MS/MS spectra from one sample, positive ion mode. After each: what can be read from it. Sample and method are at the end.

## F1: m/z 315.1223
80.948/26%
82.945/5%
105.034/13% [C7H5O+]
149.060/100% [C9H9O2+]
150.063/2%
155.107/3%
162.122/3%
163.113/2%
182.117/3%
256.120/4%
Identity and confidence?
[M+H]+ of C18H18O5; best candidate, uncertain: Diethylene glycol dibenzoate, O=C(OCCOCCOC(=O)c1ccccc1)c1ccccc1. (p = 0.50). RT = 4.1 min.
Chance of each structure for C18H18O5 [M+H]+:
Diethylene glycol dibenzoate, O=C(OCCOCCOC(=O)c1ccccc1)c1ccccc1 0.50
other 0.50

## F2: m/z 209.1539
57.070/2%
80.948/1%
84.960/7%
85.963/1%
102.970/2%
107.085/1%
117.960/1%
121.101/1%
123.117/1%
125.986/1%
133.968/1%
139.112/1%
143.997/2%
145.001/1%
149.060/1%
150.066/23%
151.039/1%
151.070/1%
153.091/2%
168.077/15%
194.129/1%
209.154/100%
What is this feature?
Composition C13H21O2+; not identified further. A better scan would help confirm this. RT = 4.0 min

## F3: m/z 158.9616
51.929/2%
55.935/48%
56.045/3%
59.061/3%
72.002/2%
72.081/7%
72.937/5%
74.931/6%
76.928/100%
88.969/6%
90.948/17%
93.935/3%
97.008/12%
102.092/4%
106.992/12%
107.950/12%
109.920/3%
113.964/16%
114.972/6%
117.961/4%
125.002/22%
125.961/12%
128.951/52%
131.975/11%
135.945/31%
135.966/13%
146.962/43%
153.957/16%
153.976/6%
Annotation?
Likely inorganic or metal-containing ion. (p = 0.80). RT = 3.9 min

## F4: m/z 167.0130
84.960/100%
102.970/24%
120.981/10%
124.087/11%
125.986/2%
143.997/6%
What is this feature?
Likely calcium adduct ion: CaC5H7N2O2+. (p = 0.86). RT = 4.0 min

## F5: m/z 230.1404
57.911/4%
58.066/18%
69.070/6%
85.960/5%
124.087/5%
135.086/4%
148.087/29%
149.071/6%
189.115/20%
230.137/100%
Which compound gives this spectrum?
Ranked ion formulas (unconfirmed): C12H16N5+ (score 0.72, explains 68%). If C12H16N5+: peaks explained: 189.115 C10H13N4+, 148.087 C8H10N3+, 124.087 C6H10N3+, 69.070 C5H9+, 58.066 C3H8N+. RT = 4.0 min

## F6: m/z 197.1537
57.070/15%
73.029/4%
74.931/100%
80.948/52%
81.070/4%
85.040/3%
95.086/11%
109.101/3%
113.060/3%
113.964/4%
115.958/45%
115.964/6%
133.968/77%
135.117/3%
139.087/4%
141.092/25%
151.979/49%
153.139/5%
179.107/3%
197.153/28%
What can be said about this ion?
Ion C12H21O2+, likely [M+H]+ of C12H20O2; structure open. Much of the strong signal is not assigned to this ion. RT = 4.0 min

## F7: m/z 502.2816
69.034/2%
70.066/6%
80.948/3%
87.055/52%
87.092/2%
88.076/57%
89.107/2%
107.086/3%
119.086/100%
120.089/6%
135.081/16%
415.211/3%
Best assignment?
By mass alone: 135.081 C9H11O+, 119.086 C9H11+, 88.076 C4H10NO+, 87.055 C3H7N2O+, 70.066 C4H8N+. Ranked ion formulas (unconfirmed): C29H36N5O3+ (score 0.11, explains 89%). RT = 3.9 min

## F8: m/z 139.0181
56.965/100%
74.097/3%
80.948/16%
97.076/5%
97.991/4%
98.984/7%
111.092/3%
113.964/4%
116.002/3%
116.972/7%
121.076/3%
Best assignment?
Likely inorganic or metal-containing ion. (p = 0.80). RT = 4.0 min

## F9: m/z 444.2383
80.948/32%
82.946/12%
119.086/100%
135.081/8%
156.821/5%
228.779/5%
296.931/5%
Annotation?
By mass alone: 135.081 C9H11O+, 119.086 C9H11+. RT = 4.0 min

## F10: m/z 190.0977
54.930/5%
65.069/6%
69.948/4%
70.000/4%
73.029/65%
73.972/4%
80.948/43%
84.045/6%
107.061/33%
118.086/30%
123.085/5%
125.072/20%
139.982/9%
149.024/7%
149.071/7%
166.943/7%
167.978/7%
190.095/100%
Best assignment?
By mass alone: 107.061 C6H7N2+, 84.045 C4H6NO+. RT = 3.9 min

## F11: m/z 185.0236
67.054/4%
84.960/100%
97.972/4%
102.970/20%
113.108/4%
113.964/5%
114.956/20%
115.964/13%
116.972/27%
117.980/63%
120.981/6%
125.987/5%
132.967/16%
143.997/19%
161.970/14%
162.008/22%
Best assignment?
Likely inorganic or metal-containing ion. (p = 0.80). RT = 4.1 min

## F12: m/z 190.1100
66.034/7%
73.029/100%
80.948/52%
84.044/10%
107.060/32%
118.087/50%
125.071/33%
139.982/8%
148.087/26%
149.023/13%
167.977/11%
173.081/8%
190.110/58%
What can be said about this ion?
By mass alone: 125.071 C6H9N2O+, 107.060 C6H7N2+. RT = 4.0 min

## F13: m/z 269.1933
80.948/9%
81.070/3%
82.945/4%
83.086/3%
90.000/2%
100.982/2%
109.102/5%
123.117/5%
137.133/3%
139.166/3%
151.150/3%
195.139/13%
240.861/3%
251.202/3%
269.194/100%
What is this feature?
By mass alone: 137.133 C10H17+, 123.117 C9H15+, 109.102 C8H13+, 83.086 C6H11+, 81.070 C6H9+. RT = 4.0 min

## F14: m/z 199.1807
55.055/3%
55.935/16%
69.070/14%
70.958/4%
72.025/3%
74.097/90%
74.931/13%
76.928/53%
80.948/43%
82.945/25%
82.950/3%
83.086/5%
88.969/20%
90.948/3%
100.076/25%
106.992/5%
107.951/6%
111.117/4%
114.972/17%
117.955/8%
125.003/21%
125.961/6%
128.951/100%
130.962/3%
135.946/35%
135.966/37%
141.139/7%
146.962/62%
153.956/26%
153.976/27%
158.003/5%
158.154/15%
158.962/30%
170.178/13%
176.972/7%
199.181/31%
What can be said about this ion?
Ion formula probably C11H23N2O+. Much of the strong signal is not assigned to this ion. RT = 4.0 min

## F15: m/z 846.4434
69.034/3%
107.086/2%
119.086/100% [C9H11+]
120.089/4%
135.081/25% [C9H11O+]
281.138/5% [C15H21O5+]
415.211/15% [C24H31O6+]
What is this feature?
Ion formula probably C48H64NO12+. This ion alone may not settle the call. (p = 0.71). RT = 3.9 min

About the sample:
Source given for the study: environmental samples
MS platform: Q Exactive
Preparation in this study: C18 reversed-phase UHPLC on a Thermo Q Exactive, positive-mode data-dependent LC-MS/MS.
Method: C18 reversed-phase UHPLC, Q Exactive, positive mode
Title: EMP 500 Metabolomics
